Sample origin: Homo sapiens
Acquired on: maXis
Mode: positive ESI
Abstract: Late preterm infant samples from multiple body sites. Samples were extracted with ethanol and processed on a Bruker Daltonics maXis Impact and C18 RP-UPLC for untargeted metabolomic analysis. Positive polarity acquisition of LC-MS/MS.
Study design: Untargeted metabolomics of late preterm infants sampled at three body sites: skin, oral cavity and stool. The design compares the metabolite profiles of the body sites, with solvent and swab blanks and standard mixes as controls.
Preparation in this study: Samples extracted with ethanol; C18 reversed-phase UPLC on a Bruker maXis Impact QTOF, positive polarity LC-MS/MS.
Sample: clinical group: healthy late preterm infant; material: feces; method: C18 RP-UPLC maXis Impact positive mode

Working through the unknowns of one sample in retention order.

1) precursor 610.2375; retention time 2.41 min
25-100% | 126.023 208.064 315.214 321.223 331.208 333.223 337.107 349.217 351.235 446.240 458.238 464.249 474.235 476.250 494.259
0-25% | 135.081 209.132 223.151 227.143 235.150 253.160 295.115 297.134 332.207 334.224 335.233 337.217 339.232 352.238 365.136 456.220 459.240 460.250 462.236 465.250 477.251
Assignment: Best ion formula, uncertain: C26H44NO11S2+. Another ion of the same compound would help confirm this. Estimated probability 0.73.
Fragment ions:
  m/z 349.217 C24H29O2+
  m/z 339.232 C23H31O2+
  m/z 253.160 C18H21O+
  m/z 227.143 C16H19O+
  m/z 209.132 C16H17+
  m/z 208.064 C7H14NO4S+
  m/z 135.081 C9H11O+
  m/z 126.023 C2H8NO3S+

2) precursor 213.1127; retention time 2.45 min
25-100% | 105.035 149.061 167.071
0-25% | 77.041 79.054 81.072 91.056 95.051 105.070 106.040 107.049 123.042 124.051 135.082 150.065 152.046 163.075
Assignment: Likely formula C11H16O4 ([M+H]+, ion C11H17O4+). Estimated probability 0.85.
Structure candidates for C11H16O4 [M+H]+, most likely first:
  0.11 4-(3-hydroxypropyl)-2,6-dimethoxyphenol, COc1cc(CCCO)cc(OC)c1O
  0.04 2-[2-hydroxyethoxy(phenyl)methoxy]ethanol, OCCOC(OCCO)c1ccccc1
  0.85 none of these
Fragment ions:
  m/z 167.071 C9H11O3+ loss of C2H6O
  m/z 149.061 C9H9O2+ loss of C2H8O2
  m/z 135.082 C9H11O+ loss of C2H6O3
  m/z 107.049 C7H7O+ loss of C4H10O3
  m/z 105.070 C8H9+ loss of C3H8O4
  m/z 105.035 C7H5O+ loss of C4H12O3
  m/z 95.051 C6H7O+ loss of C5H10O3

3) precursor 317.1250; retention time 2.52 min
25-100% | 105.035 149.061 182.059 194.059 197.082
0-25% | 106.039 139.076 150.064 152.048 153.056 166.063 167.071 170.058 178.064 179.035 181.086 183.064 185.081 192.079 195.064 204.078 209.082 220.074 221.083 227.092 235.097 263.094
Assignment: Likely formula C14H20O8 ([M+H]+, ion C14H21O8+). This scan alone may not settle the call. Estimated probability 0.78.
Fragment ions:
  m/z 263.094 C14H15O5+ loss of 3 H2O
  m/z 235.097 C13H15O4+ loss of CH6O4
  m/z 209.082 C11H13O4+ loss of C3H8O4
  m/z 197.082 C10H13O4+ loss of C4H8O4
  m/z 181.086 C10H13O3+ loss of C4H8O5
  m/z 167.071 C9H11O3+ loss of C5H10O5
  m/z 153.056 C8H9O3+ loss of C6H12O5
  m/z 149.061 C9H9O2+ loss of C5H12O6
  m/z 105.035 C7H5O+

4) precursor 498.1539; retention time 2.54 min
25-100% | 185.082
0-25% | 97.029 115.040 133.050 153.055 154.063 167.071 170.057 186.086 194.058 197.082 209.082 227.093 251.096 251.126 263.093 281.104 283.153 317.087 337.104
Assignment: Best ion formula, uncertain: C19H29N3NaO9S+. Another ion of the same compound would help confirm this. Estimated probability 0.89.
Fragment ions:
  m/z 251.096 C10H19O5S+
  m/z 209.082 C11H13O4+
  m/z 197.082 C10H13O4+
  m/z 185.082 C9H13O4+
  m/z 167.071 C9H11O3+
  m/z 153.055 C8H9O3+
  m/z 115.040 C5H7O3+
  m/z 97.029 C5H5O2+

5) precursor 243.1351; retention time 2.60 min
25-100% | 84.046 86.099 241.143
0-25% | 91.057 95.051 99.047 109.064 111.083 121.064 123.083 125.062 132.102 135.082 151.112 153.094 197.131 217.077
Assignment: Likely formula C11H18N2O4 ([M+H]+, ion C11H19N2O4+). Class: Carboxylic acids and derivatives. This scan alone may not settle the call. Estimated probability 0.80.
Structure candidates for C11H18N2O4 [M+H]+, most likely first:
  0.21 Pyroglutamylleucine, CC(C)CC(NC(=O)C1CCC(=O)N1)C(=O)O
  0.79 none of these
Fragment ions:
  m/z 197.131 C10H17N2O2+ loss of CH2O2
  m/z 151.112 C10H15O+ loss of CH4N2O3
  m/z 135.082 C9H11O+ loss of C2H8N2O3
  m/z 132.102 C6H14NO2+ loss of C5H5NO2
  m/z 121.064 C8H9O+ loss of C3H10N2O3
  m/z 111.083 C7H11O+ loss of C4H8N2O3
  m/z 109.064 C7H9O+ loss of C4H10N2O3
  m/z 95.051 C6H7O+ loss of C5H12N2O3
  m/z 86.099 C5H12N+ loss of C6H7NO4
  m/z 84.046 C4H6NO+ loss of C7H13NO3

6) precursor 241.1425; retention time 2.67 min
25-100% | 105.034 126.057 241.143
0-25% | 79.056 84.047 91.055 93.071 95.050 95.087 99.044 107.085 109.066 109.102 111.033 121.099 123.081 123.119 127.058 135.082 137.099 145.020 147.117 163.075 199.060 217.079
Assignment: Small ions: 95.087 C7H11+. No formula scored well. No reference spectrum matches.

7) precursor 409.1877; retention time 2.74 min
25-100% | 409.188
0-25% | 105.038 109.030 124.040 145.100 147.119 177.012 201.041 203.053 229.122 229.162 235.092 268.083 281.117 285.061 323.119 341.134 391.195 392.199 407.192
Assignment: Best ion formula, uncertain: C19H30NaO8+. This scan alone may not settle the call.

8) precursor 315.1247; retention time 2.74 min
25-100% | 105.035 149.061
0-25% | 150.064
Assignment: Likely Diethylene glycol dibenzoate, O=C(OCCOCCOC(=O)c1ccccc1)c1ccccc1 or a close isomer (C18H18O5, [M+H]+). Estimated probability 0.89.
Structure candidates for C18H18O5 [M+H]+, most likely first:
  0.48 Diethylene glycol dibenzoate, O=C(OCCOCCOC(=O)c1ccccc1)c1ccccc1
  0.52 none of these
Fragment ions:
  m/z 149.061 C9H9O2+ loss of C9H10O3
  m/z 105.035 C7H5O+

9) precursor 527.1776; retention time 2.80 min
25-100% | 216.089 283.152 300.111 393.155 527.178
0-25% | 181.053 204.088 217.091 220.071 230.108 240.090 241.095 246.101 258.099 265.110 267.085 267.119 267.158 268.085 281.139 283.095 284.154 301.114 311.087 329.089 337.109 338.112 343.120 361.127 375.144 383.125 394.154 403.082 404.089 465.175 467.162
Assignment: Best ion formula, uncertain: C22H32NaO13+. Estimated probability 0.66.
Structure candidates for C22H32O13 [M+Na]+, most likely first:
  0.15 COc1cc(CC(O)CO)ccc1OC1OC(COC(=O)CC(C)(O)CC(=O)O)C(O)C(O)C1O (in silico)
  0.85 none of these
Fragment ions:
  m/z 527.178 C22H32NaO13+ precursor
  m/z 467.162 C22H27O11+ loss of H5NaO2
  m/z 465.175 C21H30NaO10+ loss of CH2O3
  m/z 383.125 C14H23O12+ loss of C8H9NaO
  m/z 265.110 C14H17O5+
  m/z 241.095 C8H17O8+

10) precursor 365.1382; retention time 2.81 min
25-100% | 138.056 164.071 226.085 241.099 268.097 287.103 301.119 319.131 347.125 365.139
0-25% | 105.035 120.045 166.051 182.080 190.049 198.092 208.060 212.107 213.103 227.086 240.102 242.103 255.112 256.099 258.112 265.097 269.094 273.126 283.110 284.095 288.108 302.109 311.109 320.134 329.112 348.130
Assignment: Best ion formula, uncertain: C17H21N2O7+. Another ion of the same compound would help confirm this. Estimated probability 0.87.
Fragment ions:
  m/z 365.139 C17H21N2O7+ precursor
  m/z 347.125 C17H19N2O6+ loss of H2O
  m/z 329.112 C17H17N2O5+ loss of 2 H2O
  m/z 319.131 C16H19N2O5+ loss of CH2O2
  m/z 301.119 C16H17N2O4+ loss of CH2O2 + H2O
  m/z 287.103 C15H15N2O4+ loss of C2H6O3
  m/z 284.095 C16H14NO4+ loss of CH7NO3
  m/z 283.110 C16H15N2O3+ loss of CH6O4
  m/z 273.126 C15H17N2O3+ loss of C2H4O4
  m/z 269.094 C15H13N2O3+ loss of C2H8O4
  m/z 268.097 C16H14NO3+ loss of CH7NO4
  m/z 265.097 C16H13N2O2+ loss of CH8O5
  m/z 258.112 C15H16NO3+ loss of C2H5NO4
  m/z 256.099 C15H14NO3+ loss of C2H7NO4
  m/z 255.112 C15H15N2O2+ loss of C2H6O5
  m/z 241.099 C14H13N2O2+ loss of C3H8O5
  m/z 240.102 C15H14NO2+ loss of C2H7NO5
  m/z 226.085 C14H12NO2+ loss of C3H9NO5
  m/z 213.103 C13H13N2O+ loss of C4H8O6
  m/z 212.107 C14H14NO+ loss of C3H7NO6
  m/z 208.060 C10H10NO4+ loss of C7H11NO3
  m/z 198.092 C13H12NO+ loss of C4H9NO6
  m/z 190.049 C10H8NO3+ loss of C7H13NO4
  m/z 166.051 C8H8NO3+ loss of C9H13NO4
  m/z 164.071 C9H10NO2+
  m/z 138.056 C7H8NO2+
  m/z 120.045 C7H6NO+
  m/z 105.035 C7H5O+

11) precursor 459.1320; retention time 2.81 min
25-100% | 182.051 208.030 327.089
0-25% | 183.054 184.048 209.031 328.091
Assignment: [M+H]+ of C16H22N6O8S, probably CSc1nc(NC(=O)NC(C(=O)O)C(C)O)c2ncn(C3OC(CO)C(O)C3O)c2n1. Class: Purine nucleosides. Estimated probability 0.74.
Structure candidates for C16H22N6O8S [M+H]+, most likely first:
  0.74 CSc1nc(NC(=O)NC(C(=O)O)C(C)O)c2ncn(C3OC(CO)C(O)C3O)c2n1
  0.26 none of these
Fragment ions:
  m/z 327.089 C11H15N6O4S+ from *n1cnc2c(NC(=O)NC(C(=O)O)C(C)O)nc(SC)nc21

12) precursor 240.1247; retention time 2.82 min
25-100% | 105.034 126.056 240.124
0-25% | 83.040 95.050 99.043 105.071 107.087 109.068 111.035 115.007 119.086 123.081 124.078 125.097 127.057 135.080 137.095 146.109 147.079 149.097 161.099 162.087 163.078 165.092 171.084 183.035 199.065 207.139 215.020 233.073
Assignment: Best ion formula, uncertain: C12H18NO4+. This scan alone may not settle the call. Estimated probability 0.86.
Structure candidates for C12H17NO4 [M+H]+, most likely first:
  0.15 6-(3-hydroxy-2-methyl-4-oxo-1-pyridinyl)hexanoic acid, Cc1c(O)c(=O)ccn1CCCCCC(=O)O
  0.85 none of these
Fragment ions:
  m/z 240.124 C12H18NO4+ precursor
  m/z 165.092 C10H13O2+ loss of C2H5NO2
  m/z 163.078 C10H11O2+ loss of C2H7NO2
  m/z 149.097 C10H13O+ loss of C2H5NO3
  m/z 137.095 C9H13O+ loss of C3H5NO3
  m/z 135.080 C9H11O+ loss of C3H7NO3
  m/z 126.056 C6H8NO2+ loss of C6H10O2
  m/z 125.097 C8H13O+ loss of C4H5NO3
  m/z 124.078 C7H10NO+ loss of C5H8O3
  m/z 123.081 C8H11O+ loss of C4H7NO3
  m/z 119.086 C9H11+ loss of C3H7NO4
  m/z 107.087 C8H11+ loss of C4H7NO4
  m/z 105.071 C8H9+ loss of C4H9NO4
  m/z 105.034 C7H5O+ loss of C5H13NO3
  m/z 99.043 C5H7O2+ loss of C7H11NO2
  m/z 95.050 C6H7O+ loss of C6H11NO3

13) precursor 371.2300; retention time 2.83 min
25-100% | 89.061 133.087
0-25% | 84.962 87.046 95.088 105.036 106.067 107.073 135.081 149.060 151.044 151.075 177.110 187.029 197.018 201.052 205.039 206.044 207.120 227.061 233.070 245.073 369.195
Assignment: [M+H]+ of C16H34O9, probably Octaethylene glycol, OCCOCCOCCOCCOCCOCCOCCOCCO. Class: Organooxygen compounds. Estimated probability 0.87.
Structure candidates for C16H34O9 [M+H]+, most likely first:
  0.87 Octaethylene glycol, OCCOCCOCCOCCOCCOCCOCCOCCO
  0.13 none of these
Fragment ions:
  m/z 151.075 C9H11O2+
  m/z 149.060 C9H9O2+
  m/z 135.081 C9H11O+
  m/z 133.087 C6H13O3+ from *CCOCCOCCO
  m/z 105.036 C7H5O+
  m/z 89.061 C4H9O2+ from *CCOCCO
  m/z 87.046 C4H7O2+

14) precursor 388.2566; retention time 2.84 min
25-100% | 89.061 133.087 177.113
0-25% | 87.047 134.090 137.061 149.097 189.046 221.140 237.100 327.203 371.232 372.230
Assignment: [M+NH4]+ of C16H34O9, probably Octaethylene glycol, OCCOCCOCCOCCOCCOCCOCCOCCO. Class: Organooxygen compounds. Estimated probability 0.88.
Structure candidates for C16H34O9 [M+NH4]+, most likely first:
  0.88 Octaethylene glycol, OCCOCCOCCOCCOCCOCCOCCOCCO
  0.12 none of these
Fragment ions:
  m/z 371.232 C16H35O9+ loss of NH3
  m/z 327.203 C14H31O8+ from *OCCOCCOCCOCCOCCOCCOCCO
  m/z 177.113 C8H17O4+ from *CCOCCOCCOCCO
  m/z 149.097 C10H13O+
  m/z 137.061 C8H9O2+
  m/z 133.087 C6H13O3+ from *CCOCCOCCO
  m/z 89.061 C4H9O2+ from *CCOCCO

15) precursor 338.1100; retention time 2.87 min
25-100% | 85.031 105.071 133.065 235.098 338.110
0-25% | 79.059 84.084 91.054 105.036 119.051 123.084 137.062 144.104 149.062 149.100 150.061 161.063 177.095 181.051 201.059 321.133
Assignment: [M+Na]+ of C18H18O5, probably Diethylene glycol dibenzoate, O=C(OCCOCCOC(=O)c1ccccc1)c1ccccc1. The selected precursor is its M+1 isotope peak. Estimated probability 0.73.

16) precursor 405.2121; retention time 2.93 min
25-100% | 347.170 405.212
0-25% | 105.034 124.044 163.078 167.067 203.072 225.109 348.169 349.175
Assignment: Best ion formula, uncertain: C17H34NaO9+. Another ion of the same compound would help confirm this. Estimated probability 0.68.
Fragment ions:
  m/z 405.212 C17H34NaO9+ precursor
  m/z 225.109 C10H18NaO4+ loss of C7H16O5
  m/z 163.078 C10H11O2+
  m/z 105.034 C7H5O+
